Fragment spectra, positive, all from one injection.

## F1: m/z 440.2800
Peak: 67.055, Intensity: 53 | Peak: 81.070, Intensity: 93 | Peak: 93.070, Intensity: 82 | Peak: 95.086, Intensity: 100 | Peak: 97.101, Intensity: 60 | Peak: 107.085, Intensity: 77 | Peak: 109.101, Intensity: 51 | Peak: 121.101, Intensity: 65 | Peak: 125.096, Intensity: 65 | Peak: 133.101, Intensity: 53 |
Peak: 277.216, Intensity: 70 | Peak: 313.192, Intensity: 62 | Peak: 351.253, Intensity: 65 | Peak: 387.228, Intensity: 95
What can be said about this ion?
By mass alone: 133.101 C10H13+, 109.101 C8H13+, 107.085 C8H11+, 97.101 C7H13+, 95.086 C7H11+, 93.070 C7H9+, 81.070 C6H9+, 67.055 C5H7+. tR 3.6 min.

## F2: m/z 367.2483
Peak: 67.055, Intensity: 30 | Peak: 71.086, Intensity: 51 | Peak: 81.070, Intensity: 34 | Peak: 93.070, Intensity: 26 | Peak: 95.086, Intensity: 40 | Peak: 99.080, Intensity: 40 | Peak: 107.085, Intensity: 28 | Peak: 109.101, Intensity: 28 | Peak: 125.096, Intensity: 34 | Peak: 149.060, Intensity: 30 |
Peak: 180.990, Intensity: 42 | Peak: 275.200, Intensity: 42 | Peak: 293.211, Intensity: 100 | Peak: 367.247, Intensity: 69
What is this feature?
Best ion formula, uncertain: C21H35O5+. (p = 0.54). tR 3.6 min.
Peak assignments: 367.247: C21H35O5+ (precursor) | 293.211: C18H29O3+ (loss of C3H6O2) | 275.200: C18H27O2+ (loss of C3H8O3) | 149.060: C9H9O2+ | 109.101: C8H13+ | 107.085: C8H11+ | 99.080: C6H11O+ | 95.086: C7H11+ | 93.070: C7H9+ | 81.070: C6H9+ | 71.086: C5H11+ | 67.055: C5H7+

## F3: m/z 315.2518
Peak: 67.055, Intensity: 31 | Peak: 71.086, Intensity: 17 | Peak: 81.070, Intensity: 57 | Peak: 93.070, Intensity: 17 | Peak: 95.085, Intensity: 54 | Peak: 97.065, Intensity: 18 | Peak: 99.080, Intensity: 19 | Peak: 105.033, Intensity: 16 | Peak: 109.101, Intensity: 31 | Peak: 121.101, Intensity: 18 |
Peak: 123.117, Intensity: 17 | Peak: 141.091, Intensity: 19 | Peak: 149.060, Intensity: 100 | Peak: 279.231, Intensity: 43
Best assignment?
C18H35O4+; most likely C18H34O4 as [M+H]+. No structure assigned. (p = 0.75). tR 3.6 min.
Peak assignments: 279.231: C18H31O2+ (loss of 2 H2O) | 141.091: C8H13O2+ (loss of C10H22O2) | 123.117: C9H15+ (loss of C9H20O4) | 109.101: C8H13+ | 105.033: C7H5O+ | 99.080: C6H11O+ | 97.065: C6H9O+ | 95.085: C7H11+ | 93.070: C7H9+ | 81.070: C6H9+ | 71.086: C5H11+ | 67.055: C5H7+

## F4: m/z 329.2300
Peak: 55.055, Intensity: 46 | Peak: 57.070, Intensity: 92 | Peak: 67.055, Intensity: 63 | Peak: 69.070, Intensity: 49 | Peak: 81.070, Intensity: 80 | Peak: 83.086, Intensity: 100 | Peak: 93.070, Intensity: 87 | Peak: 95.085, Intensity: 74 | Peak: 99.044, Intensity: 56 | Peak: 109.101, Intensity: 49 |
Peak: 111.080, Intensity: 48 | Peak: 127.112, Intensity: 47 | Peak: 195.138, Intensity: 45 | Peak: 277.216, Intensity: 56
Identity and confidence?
Best ion formula, uncertain: C18H33O5+. (p = 0.81). tR 3.6 min.
Peak assignments: 195.138: C12H19O2+ (loss of C6H14O3) | 127.112: C8H15O+ | 111.080: C7H11O+ | 109.101: C8H13+ | 99.044: C5H7O2+ | 95.085: C7H11+ | 93.070: C7H9+ | 83.086: C6H11+ | 81.070: C6H9+ | 69.070: C5H9+ | 67.055: C5H7+ | 57.070: C4H9+ | 55.055: C4H7+

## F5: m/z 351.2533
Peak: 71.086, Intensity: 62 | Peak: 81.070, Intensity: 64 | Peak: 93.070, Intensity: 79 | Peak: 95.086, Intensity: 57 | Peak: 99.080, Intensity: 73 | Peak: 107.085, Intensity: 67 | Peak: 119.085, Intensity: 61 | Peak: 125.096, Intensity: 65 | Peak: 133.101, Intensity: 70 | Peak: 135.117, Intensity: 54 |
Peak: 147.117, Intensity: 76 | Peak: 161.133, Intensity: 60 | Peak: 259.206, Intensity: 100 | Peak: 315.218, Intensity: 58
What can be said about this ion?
C21H35O4+; most likely C21H34O4 as [M+H]+. No structure assigned. (p = 0.90). tR 3.6 min.
Peak assignments: 259.206: C18H27O+ (loss of C3H8O3) | 161.133: C12H17+ (loss of C9H18O4) | 147.117: C11H15+ | 135.117: C10H15+ | 133.101: C10H13+ | 119.085: C9H11+ | 107.085: C8H11+ | 99.080: C6H11O+ | 95.086: C7H11+ | 93.070: C7H9+ | 81.070: C6H9+ | 71.086: C5H11+

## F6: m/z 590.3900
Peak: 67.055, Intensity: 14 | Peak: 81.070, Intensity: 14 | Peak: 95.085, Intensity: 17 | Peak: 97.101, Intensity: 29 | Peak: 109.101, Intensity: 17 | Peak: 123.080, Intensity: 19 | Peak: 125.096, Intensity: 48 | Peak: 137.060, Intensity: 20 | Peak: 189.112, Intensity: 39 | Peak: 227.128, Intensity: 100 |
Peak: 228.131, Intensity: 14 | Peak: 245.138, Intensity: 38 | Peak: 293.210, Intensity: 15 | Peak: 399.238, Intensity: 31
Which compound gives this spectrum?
Best ion formula, uncertain: C30H56NO10+. This ion alone may not settle the call. (p = 0.67). tR 3.6 min.
Peak assignments: 399.238: C21H35O7+ (loss of C9H21NO3) | 293.210: C18H29O3+ | 245.138: C12H21O5+ | 227.128: C12H19O4+ | 189.112: C9H17O4+ | 137.060: C8H9O2+ | 109.101: C8H13+ | 97.101: C7H13+ | 95.085: C7H11+ | 81.070: C6H9+ | 67.055: C5H7+

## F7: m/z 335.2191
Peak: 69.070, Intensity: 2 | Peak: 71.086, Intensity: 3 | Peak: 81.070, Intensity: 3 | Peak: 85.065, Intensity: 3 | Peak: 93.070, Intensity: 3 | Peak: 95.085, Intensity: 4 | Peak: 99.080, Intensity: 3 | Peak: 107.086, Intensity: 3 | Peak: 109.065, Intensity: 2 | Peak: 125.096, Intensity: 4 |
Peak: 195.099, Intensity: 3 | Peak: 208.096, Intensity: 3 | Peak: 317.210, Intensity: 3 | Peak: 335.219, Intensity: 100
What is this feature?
C18H32NaO4+; most likely C18H32O4 as [M+Na]+. No structure assigned. This scan alone may not settle the call. (p = 0.87). tR 3.6 min.
Peak assignments: 335.219: C18H32NaO4+ (precursor) | 317.210: C18H30NaO3+ (loss of H2O) | 195.099: C9H16NaO3+ (loss of C9H16O) | 109.065: C7H9O+ | 107.086: C8H11+ | 99.080: C6H11O+ | 95.085: C7H11+ | 93.070: C7H9+ | 85.065: C5H9O+ | 81.070: C6H9+ | 71.086: C5H11+ | 69.070: C5H9+

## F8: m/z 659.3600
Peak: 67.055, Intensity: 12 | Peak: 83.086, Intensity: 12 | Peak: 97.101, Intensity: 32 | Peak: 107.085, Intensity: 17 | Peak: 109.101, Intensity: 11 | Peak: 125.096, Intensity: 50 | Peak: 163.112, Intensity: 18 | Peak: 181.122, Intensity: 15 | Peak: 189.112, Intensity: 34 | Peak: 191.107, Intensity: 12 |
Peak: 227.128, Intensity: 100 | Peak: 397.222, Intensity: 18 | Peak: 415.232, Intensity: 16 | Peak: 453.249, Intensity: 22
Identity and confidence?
By mass alone: 109.101 C8H13+, 107.085 C8H11+, 97.101 C7H13+, 83.086 C6H11+, 67.055 C5H7+. Ranked ion formulas (unconfirmed): C33H55O13+, score 0.09. tR 3.6 min.

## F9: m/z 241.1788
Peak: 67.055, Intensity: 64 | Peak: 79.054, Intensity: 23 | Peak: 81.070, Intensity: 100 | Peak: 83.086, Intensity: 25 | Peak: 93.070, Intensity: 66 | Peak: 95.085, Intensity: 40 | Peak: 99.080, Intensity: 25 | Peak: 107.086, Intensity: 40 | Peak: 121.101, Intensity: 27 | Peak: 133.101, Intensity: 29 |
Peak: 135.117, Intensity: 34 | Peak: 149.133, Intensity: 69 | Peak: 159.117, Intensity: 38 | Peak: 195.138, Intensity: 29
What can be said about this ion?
A weak lead: FA 12:2;O ethyl ester, C14H24O3, [M+H]+. (p = 0.67). tR 3.6 min.
Peak assignments: 195.138: C12H19O2+ (loss of C2H6O) | 159.117: C12H15+ (loss of C2H10O3) | 149.133: C11H17+ (loss of C3H8O3) | 135.117: C10H15+ (loss of C4H10O3) | 107.086: C8H11+ (loss of C6H14O3) | 99.080: C6H11O+ (loss of C8H14O2) | 95.085: C7H11+ (loss of C7H14O3) | 93.070: C7H9+ (loss of C7H16O3) | 83.086: C6H11+ (loss of C8H14O3) | 81.070: C6H9+ (loss of C8H16O3) | 79.054: C6H7+ (loss of C8H18O3) | 67.055: C5H7+ (loss of C9H18O3)

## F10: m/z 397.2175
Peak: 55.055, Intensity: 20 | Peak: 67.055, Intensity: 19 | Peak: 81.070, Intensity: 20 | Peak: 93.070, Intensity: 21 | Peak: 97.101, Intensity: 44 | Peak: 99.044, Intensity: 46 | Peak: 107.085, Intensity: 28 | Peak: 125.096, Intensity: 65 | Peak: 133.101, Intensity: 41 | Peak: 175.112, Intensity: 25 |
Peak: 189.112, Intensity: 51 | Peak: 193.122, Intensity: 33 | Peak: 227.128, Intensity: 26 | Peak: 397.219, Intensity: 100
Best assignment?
Best ion formula, uncertain: C19H34NaO7+. This ion alone may not settle the call. (p = 0.50). tR 3.6 min.
Peak assignments: 397.219: C19H34NaO7+ (precursor) | 227.128: C12H19O4+ (loss of C7H15NaO3) | 193.122: C12H17O2+ | 189.112: C9H17O4+ | 175.112: C12H15O+ | 133.101: C10H13+ | 107.085: C8H11+ | 99.044: C5H7O2+ | 97.101: C7H13+ | 93.070: C7H9+ | 81.070: C6H9+ | 67.055: C5H7+ | 55.055: C4H7+

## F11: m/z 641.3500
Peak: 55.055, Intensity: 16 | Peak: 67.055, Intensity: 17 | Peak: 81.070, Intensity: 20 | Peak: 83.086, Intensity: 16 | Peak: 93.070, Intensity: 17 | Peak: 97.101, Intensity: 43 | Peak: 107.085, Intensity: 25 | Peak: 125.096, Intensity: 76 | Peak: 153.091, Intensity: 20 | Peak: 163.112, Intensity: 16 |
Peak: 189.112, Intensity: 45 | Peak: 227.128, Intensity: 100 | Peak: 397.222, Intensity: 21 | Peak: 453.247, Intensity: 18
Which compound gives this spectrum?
By mass alone: 107.085 C8H11+, 97.101 C7H13+, 93.070 C7H9+, 83.086 C6H11+, 81.070 C6H9+, 67.055 C5H7+, 55.055 C4H7+. Ranked ion formulas (unconfirmed): C33H53O12+, score 0.19. tR 3.6 min.

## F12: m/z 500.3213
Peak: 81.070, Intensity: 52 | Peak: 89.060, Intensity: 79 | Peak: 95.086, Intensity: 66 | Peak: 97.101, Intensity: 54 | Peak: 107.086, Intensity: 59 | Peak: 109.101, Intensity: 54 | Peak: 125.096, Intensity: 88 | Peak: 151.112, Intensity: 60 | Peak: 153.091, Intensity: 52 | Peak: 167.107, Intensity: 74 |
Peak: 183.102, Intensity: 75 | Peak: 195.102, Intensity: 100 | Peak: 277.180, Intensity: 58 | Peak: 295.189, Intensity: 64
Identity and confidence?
C26H46NO8+; most likely C26H42O8 as [M+NH4]+. No structure assigned. (p = 0.90). tR 3.6 min.
Peak assignments: 295.189: C17H27O4+ | 277.180: C17H25O3+ | 195.102: C11H15O3+ | 183.102: C10H15O3+ | 167.107: C10H15O2+ | 153.091: C9H13O2+ | 151.112: C10H15O+ | 109.101: C8H13+ | 107.086: C8H11+ | 97.101: C7H13+ | 95.086: C7H11+ | 89.060: C4H9O2+ | 81.070: C6H9+

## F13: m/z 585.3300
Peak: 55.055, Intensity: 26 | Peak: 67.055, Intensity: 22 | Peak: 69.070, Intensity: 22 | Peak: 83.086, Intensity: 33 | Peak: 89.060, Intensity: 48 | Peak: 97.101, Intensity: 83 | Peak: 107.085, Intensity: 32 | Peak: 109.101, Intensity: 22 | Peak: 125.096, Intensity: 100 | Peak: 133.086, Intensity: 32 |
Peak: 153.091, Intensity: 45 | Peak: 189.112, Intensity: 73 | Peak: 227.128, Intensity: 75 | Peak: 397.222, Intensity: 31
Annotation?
Best ion formula, uncertain: C30H49O11+. tR 3.6 min.
Peak assignments: 397.222: C21H33O7+ (loss of C9H16O4) | 227.128: C12H19O4+ | 189.112: C9H17O4+ | 153.091: C9H13O2+ | 133.086: C6H13O3+ | 109.101: C8H13+ | 107.085: C8H11+ | 97.101: C7H13+ | 89.060: C4H9O2+ | 83.086: C6H11+ | 69.070: C5H9+ | 67.055: C5H7+ | 55.055: C4H7+

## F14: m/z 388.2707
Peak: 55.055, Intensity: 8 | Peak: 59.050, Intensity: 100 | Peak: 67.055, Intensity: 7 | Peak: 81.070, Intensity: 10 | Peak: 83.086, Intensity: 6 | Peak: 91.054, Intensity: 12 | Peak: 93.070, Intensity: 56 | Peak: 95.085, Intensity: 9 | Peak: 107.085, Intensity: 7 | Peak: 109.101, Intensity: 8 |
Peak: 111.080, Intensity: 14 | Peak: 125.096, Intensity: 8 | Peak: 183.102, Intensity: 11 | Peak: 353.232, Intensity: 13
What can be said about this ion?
C20H38NO6+; most likely C20H34O6 as [M+NH4]+. No structure assigned. (p = 0.87). tR 3.6 min.
Peak assignments: 353.232: C20H33O5+ (loss of H2O + NH3) | 183.102: C10H15O3+ | 111.080: C7H11O+ | 109.101: C8H13+ | 107.085: C8H11+ | 95.085: C7H11+ | 93.070: C7H9+ | 91.054: C7H7+ | 83.086: C6H11+ | 81.070: C6H9+ | 67.055: C5H7+ | 59.050: C3H7O+ | 55.055: C4H7+

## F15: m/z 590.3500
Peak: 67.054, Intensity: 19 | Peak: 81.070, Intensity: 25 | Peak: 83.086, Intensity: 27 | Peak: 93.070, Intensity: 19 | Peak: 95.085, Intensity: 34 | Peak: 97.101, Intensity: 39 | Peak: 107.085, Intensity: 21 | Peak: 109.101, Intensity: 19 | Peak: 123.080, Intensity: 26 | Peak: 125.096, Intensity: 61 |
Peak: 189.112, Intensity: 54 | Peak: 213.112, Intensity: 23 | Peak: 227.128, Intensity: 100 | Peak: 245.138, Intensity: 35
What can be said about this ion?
By mass alone: 109.101 C8H13+, 107.085 C8H11+, 97.101 C7H13+, 95.085 C7H11+, 93.070 C7H9+, 83.086 C6H11+, 81.070 C6H9+, 67.054 C5H7+. tR 3.6 min.

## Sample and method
Source: Homo sapiens
Acquired on: Q Exactive
Material: oral cavity swab
Method: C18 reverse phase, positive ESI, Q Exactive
Time: day 3
Extract: ethanol-water (9:1)
